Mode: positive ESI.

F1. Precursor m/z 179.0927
Dominant, over 60%	137.082 [C6H9N4+ loss of C2H2O]
Minor, 5 to 25%	95.060 [C5H7N2+ loss of C3H4N2O], 97.040 [C4H5N2O+ loss of C4H6N2], 97.076 [C5H9N2+ loss of C3H2N2O], 110.071 [C5H8N3+ loss of C3H3NO], 136.087 [C7H10N3+ loss of HNCO], 138.102, 162.086, 162.103, 179.094 [precursor]
Annotation: Likely formula C8H10N4O ([M+H]+, ion C8H11N4O+). (p = 0.82). Eluted at 13.0 min.

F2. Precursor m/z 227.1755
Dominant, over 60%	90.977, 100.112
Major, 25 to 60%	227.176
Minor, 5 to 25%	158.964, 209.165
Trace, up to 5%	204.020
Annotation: Ion formula C12H23N2O2+; adduct and structure open. This scan alone may not settle the call. Eluted at 13.0 min.

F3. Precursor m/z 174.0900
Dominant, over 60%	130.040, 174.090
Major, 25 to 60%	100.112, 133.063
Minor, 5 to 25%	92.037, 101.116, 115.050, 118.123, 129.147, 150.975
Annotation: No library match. No confident formula. Low-mass fragments fit 130.040 C7H4N3+. Eluted at 13.1 min.

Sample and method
Source given for the study: environmental samples
MS platform: Q Exactive
Study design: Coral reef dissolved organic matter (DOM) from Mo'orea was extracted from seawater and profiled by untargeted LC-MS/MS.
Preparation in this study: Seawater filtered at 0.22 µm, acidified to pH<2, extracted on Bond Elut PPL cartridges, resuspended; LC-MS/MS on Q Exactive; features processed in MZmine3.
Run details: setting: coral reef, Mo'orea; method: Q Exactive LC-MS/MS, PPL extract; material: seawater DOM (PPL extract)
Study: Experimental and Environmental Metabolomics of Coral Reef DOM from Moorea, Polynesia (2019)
